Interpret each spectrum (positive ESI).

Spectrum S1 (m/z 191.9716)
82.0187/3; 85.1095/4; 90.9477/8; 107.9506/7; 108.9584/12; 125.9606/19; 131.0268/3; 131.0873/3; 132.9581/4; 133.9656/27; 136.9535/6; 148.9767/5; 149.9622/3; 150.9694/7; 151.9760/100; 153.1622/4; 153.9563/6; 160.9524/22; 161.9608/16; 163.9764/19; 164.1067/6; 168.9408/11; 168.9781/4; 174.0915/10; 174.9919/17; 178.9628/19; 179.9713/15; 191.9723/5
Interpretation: Reads as inorganic or metal-containing ion. Retention 14.8 min.

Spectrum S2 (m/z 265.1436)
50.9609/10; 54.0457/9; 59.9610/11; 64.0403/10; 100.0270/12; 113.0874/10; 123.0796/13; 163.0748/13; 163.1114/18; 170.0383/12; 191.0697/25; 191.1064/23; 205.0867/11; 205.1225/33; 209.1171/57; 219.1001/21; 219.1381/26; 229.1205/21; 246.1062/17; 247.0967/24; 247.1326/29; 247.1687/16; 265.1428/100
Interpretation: Ion C15H21O4+, likely [M+H]+ of C15H20O4; structure open. This scan alone may not settle the call. Retention 15.1 min.
Peak assignments: m/z 123.0796 C8H11O+; m/z 163.0748 C10H11O2+; m/z 163.1114 C11H15O+; m/z 191.0697 C11H11O3+ (C4H10O lost); m/z 191.1064 C12H15O2+ (C3H6O2 lost); m/z 209.1171 C12H17O3+ (C3H4O lost); m/z 219.1001 C13H15O3+ (C2H6O lost); m/z 229.1205 C15H17O2+ (2 H2O lost); m/z 247.1326 C15H19O3+ (H2O lost); m/z 265.1428 precursor

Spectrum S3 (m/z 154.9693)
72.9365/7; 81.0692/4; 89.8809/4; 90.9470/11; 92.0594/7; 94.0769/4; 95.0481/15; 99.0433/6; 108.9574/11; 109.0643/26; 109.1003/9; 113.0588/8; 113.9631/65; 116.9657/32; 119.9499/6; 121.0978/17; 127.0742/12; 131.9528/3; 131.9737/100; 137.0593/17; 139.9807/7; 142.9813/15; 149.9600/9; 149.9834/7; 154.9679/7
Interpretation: Reads as inorganic or metal-containing ion. Retention 14.9 min.

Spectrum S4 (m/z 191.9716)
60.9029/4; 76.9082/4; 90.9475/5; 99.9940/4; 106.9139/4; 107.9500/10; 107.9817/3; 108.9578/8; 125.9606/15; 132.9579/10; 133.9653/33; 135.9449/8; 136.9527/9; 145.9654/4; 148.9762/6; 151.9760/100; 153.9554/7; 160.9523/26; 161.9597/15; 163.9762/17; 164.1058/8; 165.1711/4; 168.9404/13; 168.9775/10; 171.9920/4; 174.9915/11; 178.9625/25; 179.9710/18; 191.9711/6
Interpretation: Reads as inorganic or metal-containing ion. Retention 14.9 min.

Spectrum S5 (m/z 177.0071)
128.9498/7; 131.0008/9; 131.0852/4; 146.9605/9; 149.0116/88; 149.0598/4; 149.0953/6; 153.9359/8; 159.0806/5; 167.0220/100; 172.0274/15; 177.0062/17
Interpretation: Reads as metal adduct ion. Retention 14.6 min.

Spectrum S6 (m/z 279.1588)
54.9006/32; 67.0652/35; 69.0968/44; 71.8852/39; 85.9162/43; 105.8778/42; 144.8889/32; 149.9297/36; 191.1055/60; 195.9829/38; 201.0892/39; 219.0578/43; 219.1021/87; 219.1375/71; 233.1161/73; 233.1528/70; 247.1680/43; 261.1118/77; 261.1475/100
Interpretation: Ion formula C16H23O4+; adduct and structure open. Retention 14.7 min.

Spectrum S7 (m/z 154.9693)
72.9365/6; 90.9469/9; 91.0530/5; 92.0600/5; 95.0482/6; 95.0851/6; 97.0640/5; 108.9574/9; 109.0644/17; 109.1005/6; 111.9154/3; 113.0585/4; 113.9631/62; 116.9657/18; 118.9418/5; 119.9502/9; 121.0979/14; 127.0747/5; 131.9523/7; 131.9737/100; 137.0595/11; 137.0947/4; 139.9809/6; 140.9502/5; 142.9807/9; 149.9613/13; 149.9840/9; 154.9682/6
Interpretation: Reads as inorganic or metal-containing ion. Retention 14.6 min.

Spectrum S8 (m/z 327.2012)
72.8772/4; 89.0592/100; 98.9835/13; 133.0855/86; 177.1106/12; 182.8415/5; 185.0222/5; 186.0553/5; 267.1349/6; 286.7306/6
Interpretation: Tentatively heptaethylene glycol, OCCOCCOCCOCCOCCOCCOCCO (C14H30O8, [M+H]+). Class: Organooxygen compounds. Retention 15.0 min.
Ranked candidates for C14H30O8 [M+H]+: heptaethylene glycol, OCCOCCOCCOCCOCCOCCOCCO 0.58; something else 0.42
Peak assignments: m/z 89.0592 C4H9O2+; m/z 133.0855 C6H13O3+; m/z 177.1106 C8H17O4+

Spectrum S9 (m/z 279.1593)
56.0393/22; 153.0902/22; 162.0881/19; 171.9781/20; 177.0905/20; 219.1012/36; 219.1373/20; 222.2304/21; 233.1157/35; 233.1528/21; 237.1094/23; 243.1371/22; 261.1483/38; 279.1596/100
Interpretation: Ion formula C16H23O4+; adduct and structure open. Retention 15.2 min.
Ranked candidates for C16H22O4 [M+H]+: alpha-Cehc, Cc1c(C)c2c(c(C)c1O)CCC(C)(CCC(=O)O)O2 0.08; CCCC1=C(C)C(=O)C(C(C)(C)CC(=O)O)=C(C)C1=O 0.07; 3,6-dipentylfuro[3,2-b]furan-2,5-dione, CCCCCC1=C2OC(=O)C(CCCCC)=C2OC1=O 0.04; something else 0.81
Peak assignments: m/z 153.0902 C9H13O2+; m/z 177.0905 C11H13O2+; m/z 219.1012 C13H15O3+ (C3H8O lost); m/z 219.1373 C14H19O2+ (C2H4O2 lost); m/z 233.1157 C14H17O3+ (C2H6O lost); m/z 233.1528 C15H21O2+ (CH2O2 lost); m/z 243.1371 C16H19O2+ (2 H2O lost); m/z 279.1596 precursor

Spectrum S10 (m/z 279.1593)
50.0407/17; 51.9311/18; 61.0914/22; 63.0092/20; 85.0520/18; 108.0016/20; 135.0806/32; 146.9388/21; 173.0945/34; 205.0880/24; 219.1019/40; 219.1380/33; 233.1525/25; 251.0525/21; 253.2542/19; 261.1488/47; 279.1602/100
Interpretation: Ion formula C16H23O4+; adduct and structure open. This scan alone may not settle the call. Retention 15.2 min.

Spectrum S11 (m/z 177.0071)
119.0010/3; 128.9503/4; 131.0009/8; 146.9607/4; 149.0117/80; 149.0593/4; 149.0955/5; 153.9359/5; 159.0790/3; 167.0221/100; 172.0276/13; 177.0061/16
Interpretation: Reads as metal adduct ion. Retention 14.9 min.

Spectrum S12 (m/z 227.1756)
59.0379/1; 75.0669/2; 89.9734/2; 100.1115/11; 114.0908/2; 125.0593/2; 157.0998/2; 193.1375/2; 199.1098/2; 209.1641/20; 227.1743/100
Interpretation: Ion C12H23N2O2+, likely [M+H]+ of C12H22N2O2; structure open. Retention 15.2 min.
Ranked candidates for C12H22N2O2 [M+H]+: 1,8-diazacyclotetradeca-7,14-diene-7,14-diol, OC1=NCCCCCC(O)=NCCCCC1 0.42; 1,8-diazacyclotetradecane-2,7-dione, O=C1CCCCC(=O)NCCCCCCN1 0.11; 6-(3,4,5,6-tetrahydro-2H-azepin-7-ylamino)hexanoic acid, O=C(O)CCCCCNC1=NCCCCC1 0.06; something else 0.41
Peak assignments: m/z 100.1115 C6H14N+; m/z 114.0908 C6H12NO+; m/z 125.0593 C7H9O2+; m/z 209.1641 C12H21N2O+ (H2O lost); m/z 227.1743 precursor

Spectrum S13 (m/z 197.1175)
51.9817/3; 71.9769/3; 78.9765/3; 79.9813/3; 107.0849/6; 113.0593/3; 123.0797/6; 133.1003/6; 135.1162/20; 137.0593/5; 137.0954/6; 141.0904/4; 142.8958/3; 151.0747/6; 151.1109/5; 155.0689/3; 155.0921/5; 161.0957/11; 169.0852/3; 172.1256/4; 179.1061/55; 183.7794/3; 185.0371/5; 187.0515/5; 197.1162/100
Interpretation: Tentatively Loliolide, CC1(C)CC(O)CC2(C)OC(=O)C=C12 (C11H16O3, [M+H]+). Retention 15.1 min.
Ranked candidates for C11H16O3 [M+H]+: Loliolide, CC1(C)CC(O)CC2(C)OC(=O)C=C12 0.59; something else 0.41
Peak assignments: m/z 107.0849 C8H11+ (C3H6O3 lost); m/z 113.0593 C6H9O2+ (C5H8O lost); m/z 123.0797 C8H11O+ (C3H6O2 lost); m/z 133.1003 C10H13+ (CH2O2 + H2O lost); m/z 135.1162 C10H15+ (CH2O3 lost); m/z 137.0593 C8H9O2+ (C3H8O lost); m/z 137.0954 C9H13O+ (C2H4O2 lost); m/z 141.0904 C8H13O2+ (C3H4O lost); m/z 151.0747 C9H11O2+ (C2H6O lost); m/z 151.1109 C10H15O+ (CH2O2 lost); m/z 155.0689 C8H11O3+ (C3H6 lost); m/z 161.0957 C11H13O+ (2 H2O lost); m/z 169.0852 C9H13O3+ (C2H4 lost); m/z 179.1061 C11H15O2+ (H2O lost); m/z 197.1162 precursor

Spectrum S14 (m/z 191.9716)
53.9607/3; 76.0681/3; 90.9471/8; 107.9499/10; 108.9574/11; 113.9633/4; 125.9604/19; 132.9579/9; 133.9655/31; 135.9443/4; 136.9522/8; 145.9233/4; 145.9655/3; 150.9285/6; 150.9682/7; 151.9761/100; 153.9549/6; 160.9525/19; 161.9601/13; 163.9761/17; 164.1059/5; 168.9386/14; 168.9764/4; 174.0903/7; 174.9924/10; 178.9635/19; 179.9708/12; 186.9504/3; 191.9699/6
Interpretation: Reads as inorganic or metal-containing ion. Retention 14.7 min.

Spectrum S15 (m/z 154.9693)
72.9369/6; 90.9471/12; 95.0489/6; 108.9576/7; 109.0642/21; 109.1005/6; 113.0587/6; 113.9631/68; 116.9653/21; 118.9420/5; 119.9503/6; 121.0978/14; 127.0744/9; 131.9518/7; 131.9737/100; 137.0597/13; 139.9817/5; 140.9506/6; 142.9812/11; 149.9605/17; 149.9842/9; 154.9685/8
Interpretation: Reads as inorganic or metal-containing ion. Retention 14.7 min.

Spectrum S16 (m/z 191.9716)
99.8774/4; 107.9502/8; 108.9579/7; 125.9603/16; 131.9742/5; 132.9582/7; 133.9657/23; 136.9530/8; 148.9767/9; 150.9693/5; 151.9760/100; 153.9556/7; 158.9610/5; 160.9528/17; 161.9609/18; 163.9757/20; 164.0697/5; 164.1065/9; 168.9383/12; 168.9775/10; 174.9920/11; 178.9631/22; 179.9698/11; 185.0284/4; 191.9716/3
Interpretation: Reads as inorganic or metal-containing ion. Retention 14.6 min.

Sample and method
Source given for the study: environmental samples
Instrument: LTQ Orbitrap Elite
Sample metadata: site: Imperial Beach; latitude and longitude as deposited: 32.58 N, 117.13 W; setting: surf zone; method: LC-MS/MS positive mode, LTQ Orbitrap Elite; extract: PPL solid-phase extraction; material: seawater or river water
Project: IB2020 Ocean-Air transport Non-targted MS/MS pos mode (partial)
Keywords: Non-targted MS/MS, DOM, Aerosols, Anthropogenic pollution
